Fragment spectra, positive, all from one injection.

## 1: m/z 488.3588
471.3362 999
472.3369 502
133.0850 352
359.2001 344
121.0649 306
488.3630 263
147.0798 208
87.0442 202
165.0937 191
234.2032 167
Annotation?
The ion is C26H50NO7+. A better scan would help confirm this. RT 488 s.

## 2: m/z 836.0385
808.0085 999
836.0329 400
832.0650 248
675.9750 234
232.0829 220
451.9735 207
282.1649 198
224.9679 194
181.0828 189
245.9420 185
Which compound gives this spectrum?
Mass differences fit C2H4 to 808.0085. No confident formula. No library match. RT 349 s.

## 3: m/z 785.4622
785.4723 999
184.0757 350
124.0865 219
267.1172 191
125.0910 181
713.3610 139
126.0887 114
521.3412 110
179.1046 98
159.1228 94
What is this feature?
Small ions: 124.0865 C6H10N3+. No confident formula. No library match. RT 861 s.

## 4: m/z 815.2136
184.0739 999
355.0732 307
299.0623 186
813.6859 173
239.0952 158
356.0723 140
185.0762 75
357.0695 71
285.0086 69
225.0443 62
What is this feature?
Reads as siloxane background ion. A better scan would help confirm this. Confidence 0.93. RT 771 s.

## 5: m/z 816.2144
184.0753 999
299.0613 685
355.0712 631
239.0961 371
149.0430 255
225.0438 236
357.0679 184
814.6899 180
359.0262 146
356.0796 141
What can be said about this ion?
Reads as siloxane background ion. Confidence 0.95. RT 809 s.

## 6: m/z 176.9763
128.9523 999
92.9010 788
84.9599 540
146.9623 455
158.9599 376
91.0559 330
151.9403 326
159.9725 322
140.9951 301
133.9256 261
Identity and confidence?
Reads as inorganic or metal-containing ion. Confidence 0.65. RT 901 s.

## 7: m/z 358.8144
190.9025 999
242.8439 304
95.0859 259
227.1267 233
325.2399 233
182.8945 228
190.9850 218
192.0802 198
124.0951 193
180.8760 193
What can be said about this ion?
Small ions: 95.0859 C7H11+. No confident formula. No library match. RT 835 s.

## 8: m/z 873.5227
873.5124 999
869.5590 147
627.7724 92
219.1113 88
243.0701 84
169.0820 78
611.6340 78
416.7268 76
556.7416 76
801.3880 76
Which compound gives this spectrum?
Ion formula probably C42H83O14P2+. This ion alone may not settle the call. RT 520 s.

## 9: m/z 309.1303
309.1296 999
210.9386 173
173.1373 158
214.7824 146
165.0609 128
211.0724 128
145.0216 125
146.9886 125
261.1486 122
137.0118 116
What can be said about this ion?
No confident formula. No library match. RT 347 s.

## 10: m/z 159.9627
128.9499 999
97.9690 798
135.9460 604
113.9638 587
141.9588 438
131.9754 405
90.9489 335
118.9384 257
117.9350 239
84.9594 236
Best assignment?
Reads as inorganic or metal-containing ion. Confidence 0.80. RT 898 s.

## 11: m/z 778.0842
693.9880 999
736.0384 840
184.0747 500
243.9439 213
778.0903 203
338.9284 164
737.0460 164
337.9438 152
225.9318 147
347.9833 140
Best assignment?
Mass differences fit C3H6 to 736.0384. No confident formula. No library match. RT 689 s.

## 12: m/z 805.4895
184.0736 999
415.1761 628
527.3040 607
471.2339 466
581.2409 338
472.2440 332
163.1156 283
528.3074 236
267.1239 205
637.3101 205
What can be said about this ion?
No confident formula. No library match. RT 748 s.

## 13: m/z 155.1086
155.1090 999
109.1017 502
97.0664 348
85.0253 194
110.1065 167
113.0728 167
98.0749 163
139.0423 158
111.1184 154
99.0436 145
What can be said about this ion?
Mass differences fit CO2 to 111.1184. Small ions: 109.1017 C8H13+. No confident formula. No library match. RT 794 s.

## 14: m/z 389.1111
223.0642 999 (C11H10FNO3+•)
225.0435 608
299.0615 213 (C16H9F2N2O2+ (C4H7FO lost))
227.0399 178 (C10H7F2NO3+•)
207.0358 171
167.0558 169
224.0669 164
226.0518 103
209.0132 98
265.0192 85
What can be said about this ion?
Ion formula probably C20H16F3N2O3+. Confidence 0.87. RT 512 s.

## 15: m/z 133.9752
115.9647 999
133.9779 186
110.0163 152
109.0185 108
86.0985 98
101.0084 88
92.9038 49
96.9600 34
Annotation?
Reads as inorganic or metal-containing ion. A better scan would help confirm this. Confidence 0.71. RT 715 s.

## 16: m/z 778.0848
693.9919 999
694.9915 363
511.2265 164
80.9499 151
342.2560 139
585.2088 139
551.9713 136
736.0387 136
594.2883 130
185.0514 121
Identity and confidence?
Mass differences fit C3H6 to 736.0387. No confident formula. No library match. RT 397 s.

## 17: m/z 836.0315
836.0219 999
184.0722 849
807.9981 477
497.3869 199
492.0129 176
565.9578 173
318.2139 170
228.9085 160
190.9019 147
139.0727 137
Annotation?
Mass differences fit C2H4 to 807.9981. No confident formula. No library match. RT 761 s.

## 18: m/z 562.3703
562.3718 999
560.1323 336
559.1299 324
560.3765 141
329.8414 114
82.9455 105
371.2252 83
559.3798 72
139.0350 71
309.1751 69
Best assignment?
No confident formula. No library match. RT 636 s.

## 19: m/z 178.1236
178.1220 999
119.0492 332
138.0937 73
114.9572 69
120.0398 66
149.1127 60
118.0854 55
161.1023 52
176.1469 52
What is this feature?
Mass differences fit C3H9N to 119.0492. No confident formula. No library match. RT 880 s.

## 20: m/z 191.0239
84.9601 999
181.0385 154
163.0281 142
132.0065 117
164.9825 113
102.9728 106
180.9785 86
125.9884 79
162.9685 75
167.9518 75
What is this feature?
Mass differences fit CO to 163.0281. No confident formula. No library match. RT 90 s.

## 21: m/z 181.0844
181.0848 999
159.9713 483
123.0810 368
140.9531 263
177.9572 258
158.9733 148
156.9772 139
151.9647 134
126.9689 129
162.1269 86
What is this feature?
No confident formula. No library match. RT 623 s.

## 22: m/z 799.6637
184.0741 999 (C5H15NO4P+)
86.0934 63
190.9023 58
284.8135 42
466.0438 38
388.7535 37
124.9983 36
355.0852 33
381.1895 33
450.7646 33
What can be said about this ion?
Likely the lipid SM 41:2;O2 (C46H91N2O6P, [M+H]+). A better scan would help confirm this. Confidence 0.76. RT 707 s.

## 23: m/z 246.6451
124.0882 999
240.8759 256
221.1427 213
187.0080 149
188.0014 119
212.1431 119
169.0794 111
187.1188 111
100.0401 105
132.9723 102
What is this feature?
No confident formula. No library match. RT 653 s.

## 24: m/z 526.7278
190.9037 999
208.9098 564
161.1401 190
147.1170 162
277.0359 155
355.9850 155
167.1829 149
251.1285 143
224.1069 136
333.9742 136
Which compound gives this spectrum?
Small ions: 161.1401 C6H17N4O+, 147.1170 C11H15+. No confident formula. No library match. RT 804 s.

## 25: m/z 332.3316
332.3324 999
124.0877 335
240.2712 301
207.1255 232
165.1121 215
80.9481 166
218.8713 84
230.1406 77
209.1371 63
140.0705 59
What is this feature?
Ion formula probably C23H42N+. Much of the strong signal is not assigned to this ion. RT 880 s.

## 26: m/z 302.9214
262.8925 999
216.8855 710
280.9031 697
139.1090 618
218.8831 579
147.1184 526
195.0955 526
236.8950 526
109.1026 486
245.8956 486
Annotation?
Reads as inorganic or metal-containing ion. Confidence 0.65. RT 802 s.

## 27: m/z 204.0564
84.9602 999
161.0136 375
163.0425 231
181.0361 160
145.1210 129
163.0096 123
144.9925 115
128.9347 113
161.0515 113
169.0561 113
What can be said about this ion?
Mass differences fit HNCO to 161.0515. No confident formula. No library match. RT 21 s.

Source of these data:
Instrument: maXis 4G
Study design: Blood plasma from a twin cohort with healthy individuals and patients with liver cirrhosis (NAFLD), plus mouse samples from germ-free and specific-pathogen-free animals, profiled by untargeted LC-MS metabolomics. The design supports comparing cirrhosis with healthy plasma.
Run details: run type: blank
Data set: Nobel twin study blood plasma
Accession: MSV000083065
